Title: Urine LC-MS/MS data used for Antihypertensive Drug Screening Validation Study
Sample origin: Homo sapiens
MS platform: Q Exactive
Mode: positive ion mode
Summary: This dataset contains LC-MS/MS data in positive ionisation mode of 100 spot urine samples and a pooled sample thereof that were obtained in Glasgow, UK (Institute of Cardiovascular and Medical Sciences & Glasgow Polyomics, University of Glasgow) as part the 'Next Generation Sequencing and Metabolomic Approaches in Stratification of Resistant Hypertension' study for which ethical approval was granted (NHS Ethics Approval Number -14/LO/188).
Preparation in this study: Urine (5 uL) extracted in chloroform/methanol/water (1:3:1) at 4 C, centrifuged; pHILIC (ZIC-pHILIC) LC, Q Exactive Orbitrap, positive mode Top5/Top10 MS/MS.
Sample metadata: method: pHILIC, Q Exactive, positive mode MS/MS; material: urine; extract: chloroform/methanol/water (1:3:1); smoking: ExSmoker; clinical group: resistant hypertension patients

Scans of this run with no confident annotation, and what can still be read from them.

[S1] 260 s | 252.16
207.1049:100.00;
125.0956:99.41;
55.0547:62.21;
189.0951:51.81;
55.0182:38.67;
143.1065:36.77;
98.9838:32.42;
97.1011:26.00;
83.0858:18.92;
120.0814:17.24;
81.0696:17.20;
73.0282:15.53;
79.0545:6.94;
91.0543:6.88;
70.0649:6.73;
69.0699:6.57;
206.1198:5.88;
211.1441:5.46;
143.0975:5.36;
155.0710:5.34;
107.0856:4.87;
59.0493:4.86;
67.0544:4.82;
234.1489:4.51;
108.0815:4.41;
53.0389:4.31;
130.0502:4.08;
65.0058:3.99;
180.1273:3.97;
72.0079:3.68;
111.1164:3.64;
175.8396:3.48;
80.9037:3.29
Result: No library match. No confident formula. Fragments with one fitting formula: 143.1065 C8H15O2+, 97.1011 C7H13+, 91.0543 C7H7+, 83.0858 C6H11+, 81.0696 C6H9+, 79.0545 C6H7+, 73.0282 C3H5O2+, 70.0649 C4H8N+, 69.0699 C5H9+, 55.0547 C4H7+, 55.0182 C3H3O+.

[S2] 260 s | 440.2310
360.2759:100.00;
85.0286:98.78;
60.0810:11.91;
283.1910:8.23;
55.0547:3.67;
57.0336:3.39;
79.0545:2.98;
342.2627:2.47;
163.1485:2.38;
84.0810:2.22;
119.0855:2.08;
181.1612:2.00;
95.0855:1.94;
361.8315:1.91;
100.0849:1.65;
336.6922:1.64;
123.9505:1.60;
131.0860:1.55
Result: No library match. No confident formula. Fragments with one fitting formula: 85.0286 C4H5O2+, 60.0810 C3H10N+. Commonly read as 85.0286 (the acylcarnitine marker), though other structures fit.

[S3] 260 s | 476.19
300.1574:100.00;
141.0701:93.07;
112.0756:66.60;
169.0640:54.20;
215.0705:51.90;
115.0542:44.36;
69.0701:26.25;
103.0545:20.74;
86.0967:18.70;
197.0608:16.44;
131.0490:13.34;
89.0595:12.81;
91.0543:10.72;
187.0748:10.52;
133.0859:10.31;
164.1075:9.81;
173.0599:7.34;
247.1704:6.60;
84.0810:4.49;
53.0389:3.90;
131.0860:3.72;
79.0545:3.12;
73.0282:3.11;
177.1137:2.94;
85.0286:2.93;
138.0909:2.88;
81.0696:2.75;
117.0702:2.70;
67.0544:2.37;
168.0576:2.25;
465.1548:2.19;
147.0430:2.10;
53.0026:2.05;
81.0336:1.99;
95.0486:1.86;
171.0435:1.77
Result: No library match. No confident formula. Fragments with one fitting formula: 164.1075 C10H14NO+, 141.0701 C11H9+, 133.0859 C6H13O3+, 115.0542 C9H7+, 112.0756 C6H10NO+, 103.0545 C8H7+, 91.0543 C7H7+, 89.0595 C4H9O2+, 86.0967 C5H12N+, 69.0701 C5H9+. Commonly read as 86.0967 (leucine or isoleucine immonium), though other structures fit.

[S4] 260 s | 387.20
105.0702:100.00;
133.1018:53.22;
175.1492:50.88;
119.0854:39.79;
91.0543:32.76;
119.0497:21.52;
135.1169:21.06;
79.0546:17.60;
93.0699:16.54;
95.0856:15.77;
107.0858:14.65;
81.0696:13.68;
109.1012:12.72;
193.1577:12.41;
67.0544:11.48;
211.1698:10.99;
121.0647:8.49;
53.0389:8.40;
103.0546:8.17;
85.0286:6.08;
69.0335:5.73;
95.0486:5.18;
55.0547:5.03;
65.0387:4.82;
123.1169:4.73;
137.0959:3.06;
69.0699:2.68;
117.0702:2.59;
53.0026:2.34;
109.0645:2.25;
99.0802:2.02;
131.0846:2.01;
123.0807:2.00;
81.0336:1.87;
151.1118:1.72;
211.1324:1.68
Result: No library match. No confident formula. Fragments with one fitting formula: 135.1169 C10H15+, 133.1018 C10H13+, 121.0647 C8H9O+, 119.0854 C9H11+, 109.1012 C8H13+, 107.0858 C8H11+, 105.0702 C8H9+, 103.0546 C8H7+, 95.0856 C7H11+, 93.0699 C7H9+, 91.0543 C7H7+, 85.0286 C4H5O2+, 81.0696 C6H9+, 79.0546 C6H7+, 69.0335 C4H5O+, 67.0544 C5H7+, 55.0547 C4H7+, 53.0389 C4H5+. Commonly read as 91.0543 (benzyl or tropylium), though other structures fit.

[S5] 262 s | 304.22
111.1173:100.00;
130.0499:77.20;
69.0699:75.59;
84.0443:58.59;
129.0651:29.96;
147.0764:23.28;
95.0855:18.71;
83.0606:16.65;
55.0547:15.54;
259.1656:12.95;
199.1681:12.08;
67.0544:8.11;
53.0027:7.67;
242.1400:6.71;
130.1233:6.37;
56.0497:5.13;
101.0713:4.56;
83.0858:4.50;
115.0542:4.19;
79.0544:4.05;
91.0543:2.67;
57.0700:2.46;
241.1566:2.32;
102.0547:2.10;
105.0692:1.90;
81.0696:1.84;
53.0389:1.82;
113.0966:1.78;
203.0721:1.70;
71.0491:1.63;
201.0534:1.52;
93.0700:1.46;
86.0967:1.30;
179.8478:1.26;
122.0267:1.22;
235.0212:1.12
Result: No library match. No confident formula. Fragments with one fitting formula: 95.0855 C7H11+, 84.0443 C4H6NO+, 83.0606 C4H7N2+, 69.0699 C5H9+, 67.0544 C5H7+, 56.0497 C3H6N+, 55.0547 C4H7+. Commonly read as 84.0443 (glutamate or glutamine fragment), though other structures fit.

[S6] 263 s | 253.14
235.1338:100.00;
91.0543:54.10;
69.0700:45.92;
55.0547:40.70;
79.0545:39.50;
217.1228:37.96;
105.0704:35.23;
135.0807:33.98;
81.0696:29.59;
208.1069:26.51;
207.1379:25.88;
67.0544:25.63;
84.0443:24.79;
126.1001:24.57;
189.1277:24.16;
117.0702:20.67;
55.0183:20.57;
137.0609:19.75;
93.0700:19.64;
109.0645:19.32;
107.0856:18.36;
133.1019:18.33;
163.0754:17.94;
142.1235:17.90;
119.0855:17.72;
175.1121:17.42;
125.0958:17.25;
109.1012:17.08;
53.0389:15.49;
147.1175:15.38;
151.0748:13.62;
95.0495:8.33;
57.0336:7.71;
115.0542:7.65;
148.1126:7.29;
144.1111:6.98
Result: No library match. No confident formula. Fragments with one fitting formula: 125.0958 C8H13O+, 109.1012 C8H13+, 81.0696 C6H9+, 69.0700 C5H9+, 67.0544 C5H7+, 57.0336 C3H5O+, 55.0547 C4H7+, 55.0183 C3H3O+, 53.0389 C4H5+.

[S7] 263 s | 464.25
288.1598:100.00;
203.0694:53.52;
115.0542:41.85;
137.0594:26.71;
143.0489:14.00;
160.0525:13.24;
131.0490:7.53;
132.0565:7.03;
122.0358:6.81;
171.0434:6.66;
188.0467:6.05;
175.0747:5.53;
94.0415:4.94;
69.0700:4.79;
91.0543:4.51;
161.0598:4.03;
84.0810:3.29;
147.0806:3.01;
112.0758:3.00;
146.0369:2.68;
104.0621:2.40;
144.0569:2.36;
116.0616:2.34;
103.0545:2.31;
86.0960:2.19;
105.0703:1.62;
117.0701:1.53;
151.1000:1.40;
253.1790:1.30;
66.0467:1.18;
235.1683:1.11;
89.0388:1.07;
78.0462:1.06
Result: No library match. No confident formula. Fragments with one fitting formula: 115.0542 C9H7+.

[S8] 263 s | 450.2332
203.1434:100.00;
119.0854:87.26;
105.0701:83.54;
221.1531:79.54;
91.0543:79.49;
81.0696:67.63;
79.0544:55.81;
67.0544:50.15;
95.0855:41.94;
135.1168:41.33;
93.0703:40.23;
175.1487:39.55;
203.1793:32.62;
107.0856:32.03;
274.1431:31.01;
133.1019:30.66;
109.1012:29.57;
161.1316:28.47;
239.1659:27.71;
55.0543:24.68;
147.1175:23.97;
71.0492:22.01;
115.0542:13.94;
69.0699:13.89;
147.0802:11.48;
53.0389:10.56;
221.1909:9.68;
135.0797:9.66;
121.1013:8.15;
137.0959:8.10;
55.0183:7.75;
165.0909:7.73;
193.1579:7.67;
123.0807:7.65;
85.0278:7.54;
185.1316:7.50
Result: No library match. No confident formula. Fragments with one fitting formula: 147.1175 C11H15+, 137.0959 C9H13O+, 135.1168 C10H15+, 123.0807 C8H11O+, 121.1013 C9H13+, 119.0854 C9H11+, 115.0542 C9H7+, 109.1012 C8H13+, 107.0856 C8H11+, 105.0701 C8H9+, 95.0855 C7H11+, 93.0703 C7H9+, 91.0543 C7H7+, 81.0696 C6H9+, 79.0544 C6H7+, 71.0492 C4H7O+, 69.0699 C5H9+, 67.0544 C5H7+, 55.0543 C4H7+, 55.0183 C3H3O+, 53.0389 C4H5+. Commonly read as 91.0543 (benzyl or tropylium), though other structures fit.

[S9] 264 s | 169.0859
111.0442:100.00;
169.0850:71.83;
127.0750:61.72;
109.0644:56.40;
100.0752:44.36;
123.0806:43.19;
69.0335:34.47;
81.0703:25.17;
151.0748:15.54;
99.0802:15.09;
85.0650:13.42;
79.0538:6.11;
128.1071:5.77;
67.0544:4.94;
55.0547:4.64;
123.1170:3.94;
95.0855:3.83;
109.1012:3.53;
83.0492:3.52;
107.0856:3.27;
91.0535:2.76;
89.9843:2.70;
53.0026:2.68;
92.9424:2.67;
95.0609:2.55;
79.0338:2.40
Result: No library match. No confident formula. Fragments with one fitting formula: 127.0750 C7H11O2+, 123.0806 C8H11O+, 111.0442 C6H7O2+, 109.0644 C7H9O+, 99.0802 C6H11O+, 85.0650 C5H9O+, 81.0703 C6H9+, 79.0538 C6H7+, 69.0335 C4H5O+.

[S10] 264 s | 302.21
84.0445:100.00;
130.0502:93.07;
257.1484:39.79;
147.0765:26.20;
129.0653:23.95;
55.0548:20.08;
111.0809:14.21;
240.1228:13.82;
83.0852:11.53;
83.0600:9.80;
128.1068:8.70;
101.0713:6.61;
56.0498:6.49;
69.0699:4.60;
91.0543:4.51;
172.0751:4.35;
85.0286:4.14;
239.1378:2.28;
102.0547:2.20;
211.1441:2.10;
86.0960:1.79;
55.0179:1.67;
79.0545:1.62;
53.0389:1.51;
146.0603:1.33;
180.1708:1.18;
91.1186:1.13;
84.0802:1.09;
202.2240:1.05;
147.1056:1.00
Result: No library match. No confident formula. Fragments with one fitting formula: 128.1068 C7H14NO+, 111.0809 C7H11O+, 101.0713 C4H9N2O+, 84.0445 C4H6NO+, 83.0852 C6H11+, 83.0600 C4H7N2+, 56.0498 C3H6N+, 55.0548 C4H7+. Commonly read as 84.0445 (glutamate or glutamine fragment), though other structures fit.

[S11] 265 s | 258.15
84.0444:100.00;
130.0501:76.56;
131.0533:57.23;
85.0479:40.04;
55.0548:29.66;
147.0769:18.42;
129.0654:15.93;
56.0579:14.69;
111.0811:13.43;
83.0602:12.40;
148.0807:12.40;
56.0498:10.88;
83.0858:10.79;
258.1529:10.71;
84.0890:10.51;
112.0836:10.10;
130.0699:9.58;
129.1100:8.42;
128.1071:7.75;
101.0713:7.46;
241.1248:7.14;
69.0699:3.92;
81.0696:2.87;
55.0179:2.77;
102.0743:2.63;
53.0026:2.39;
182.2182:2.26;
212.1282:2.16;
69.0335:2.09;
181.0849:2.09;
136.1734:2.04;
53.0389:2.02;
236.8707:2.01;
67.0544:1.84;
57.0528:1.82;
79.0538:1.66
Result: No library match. No confident formula. Fragments with one fitting formula: 84.0444 C4H6NO+, 83.0858 C6H11+, 56.0498 C3H6N+, 55.0548 C4H7+. Commonly read as 84.0444 (glutamate or glutamine fragment), though other structures fit.

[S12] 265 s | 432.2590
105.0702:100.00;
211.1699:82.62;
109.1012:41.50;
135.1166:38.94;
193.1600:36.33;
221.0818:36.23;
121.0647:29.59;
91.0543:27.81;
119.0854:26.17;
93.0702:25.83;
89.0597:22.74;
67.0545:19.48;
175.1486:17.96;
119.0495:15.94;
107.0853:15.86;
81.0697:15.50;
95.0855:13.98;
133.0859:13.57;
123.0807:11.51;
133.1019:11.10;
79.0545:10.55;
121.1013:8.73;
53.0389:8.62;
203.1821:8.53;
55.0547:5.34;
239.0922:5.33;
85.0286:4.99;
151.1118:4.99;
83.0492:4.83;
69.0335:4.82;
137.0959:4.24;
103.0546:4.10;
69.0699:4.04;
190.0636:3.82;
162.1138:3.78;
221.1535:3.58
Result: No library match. No confident formula. Fragments with one fitting formula: 135.1166 C10H15+, 133.0859 C6H13O3+, 123.0807 C8H11O+, 121.1013 C9H13+, 121.0647 C8H9O+, 119.0854 C9H11+, 109.1012 C8H13+, 107.0853 C8H11+, 105.0702 C8H9+, 95.0855 C7H11+, 93.0702 C7H9+, 91.0543 C7H7+, 89.0597 C4H9O2+, 81.0697 C6H9+, 79.0545 C6H7+, 67.0545 C5H7+, 55.0547 C4H7+, 53.0389 C4H5+. Commonly read as 91.0543 (benzyl or tropylium), 89.0597 (polyethylene glycol unit), though other structures fit.

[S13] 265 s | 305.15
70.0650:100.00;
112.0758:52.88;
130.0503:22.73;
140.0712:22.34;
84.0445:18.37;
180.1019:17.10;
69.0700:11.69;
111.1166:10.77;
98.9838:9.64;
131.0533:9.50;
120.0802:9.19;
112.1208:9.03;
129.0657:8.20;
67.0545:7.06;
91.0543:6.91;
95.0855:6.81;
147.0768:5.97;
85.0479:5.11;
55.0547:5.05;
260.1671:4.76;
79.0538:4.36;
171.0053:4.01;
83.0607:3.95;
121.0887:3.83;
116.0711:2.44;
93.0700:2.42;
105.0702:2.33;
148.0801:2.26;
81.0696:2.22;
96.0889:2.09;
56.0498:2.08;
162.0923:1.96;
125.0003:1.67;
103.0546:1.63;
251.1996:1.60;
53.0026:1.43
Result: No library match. No confident formula. Fragments with one fitting formula: 147.0768 C5H11N2O3+, 140.0712 C7H10NO2+, 130.0503 C5H8NO3+, 129.0657 C5H9N2O2+, 112.0758 C6H10NO+, 111.1166 C8H15+, 95.0855 C7H11+, 91.0543 C7H7+, 84.0445 C4H6NO+, 70.0650 C4H8N+, 69.0700 C5H9+, 67.0545 C5H7+, 55.0547 C4H7+. Commonly read as 84.0445 (glutamate or glutamine fragment), 70.0650 (proline immonium), though other structures fit.

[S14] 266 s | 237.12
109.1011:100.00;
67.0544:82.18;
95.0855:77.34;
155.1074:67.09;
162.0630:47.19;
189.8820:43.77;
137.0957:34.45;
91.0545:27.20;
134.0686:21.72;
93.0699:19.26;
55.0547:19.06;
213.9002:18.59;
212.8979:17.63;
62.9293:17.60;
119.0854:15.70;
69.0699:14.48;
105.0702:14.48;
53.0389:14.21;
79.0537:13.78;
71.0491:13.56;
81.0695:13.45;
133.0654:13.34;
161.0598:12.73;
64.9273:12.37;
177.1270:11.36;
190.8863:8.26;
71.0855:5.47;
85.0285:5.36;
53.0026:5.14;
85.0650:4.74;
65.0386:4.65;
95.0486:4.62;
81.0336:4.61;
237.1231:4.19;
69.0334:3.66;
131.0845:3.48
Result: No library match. No confident formula. Fragments with one fitting formula: 137.0957 C9H13O+, 109.1011 C8H13+, 95.0855 C7H11+, 93.0699 C7H9+, 85.0285 C4H5O2+, 81.0695 C6H9+, 79.0537 C6H7+, 71.0855 C5H11+, 71.0491 C4H7O+, 69.0699 C5H9+, 67.0544 C5H7+, 55.0547 C4H7+, 53.0389 C4H5+.

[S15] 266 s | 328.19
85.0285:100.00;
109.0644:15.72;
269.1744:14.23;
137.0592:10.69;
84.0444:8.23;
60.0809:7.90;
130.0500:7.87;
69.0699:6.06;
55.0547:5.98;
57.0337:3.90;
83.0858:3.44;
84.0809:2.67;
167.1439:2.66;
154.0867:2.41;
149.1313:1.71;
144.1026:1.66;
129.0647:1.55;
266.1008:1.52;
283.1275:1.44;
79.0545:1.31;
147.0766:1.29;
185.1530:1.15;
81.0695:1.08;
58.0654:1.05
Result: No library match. No confident formula. Fragments with one fitting formula: 130.0500 C5H8NO3+, 85.0285 C4H5O2+, 84.0444 C4H6NO+, 69.0699 C5H9+, 60.0809 C3H10N+, 55.0547 C4H7+. Commonly read as 85.0285 (the acylcarnitine marker), though other structures fit.

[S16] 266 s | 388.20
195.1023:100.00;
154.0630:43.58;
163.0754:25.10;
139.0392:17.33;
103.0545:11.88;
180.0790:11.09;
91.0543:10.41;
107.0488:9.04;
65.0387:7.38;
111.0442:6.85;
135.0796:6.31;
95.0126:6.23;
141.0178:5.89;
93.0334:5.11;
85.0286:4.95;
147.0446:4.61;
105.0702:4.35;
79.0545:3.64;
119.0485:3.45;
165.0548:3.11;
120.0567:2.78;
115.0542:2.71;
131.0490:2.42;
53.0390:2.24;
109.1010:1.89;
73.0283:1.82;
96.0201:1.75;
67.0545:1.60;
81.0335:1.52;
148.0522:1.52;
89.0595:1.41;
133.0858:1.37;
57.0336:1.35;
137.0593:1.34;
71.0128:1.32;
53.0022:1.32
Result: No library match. No confident formula. Fragments with one fitting formula: 139.0392 C7H7O3+, 111.0442 C6H7O2+, 107.0488 C7H7O+, 103.0545 C8H7+, 95.0126 C5H3O2+, 93.0334 C6H5O+, 91.0543 C7H7+, 65.0387 C5H5+.
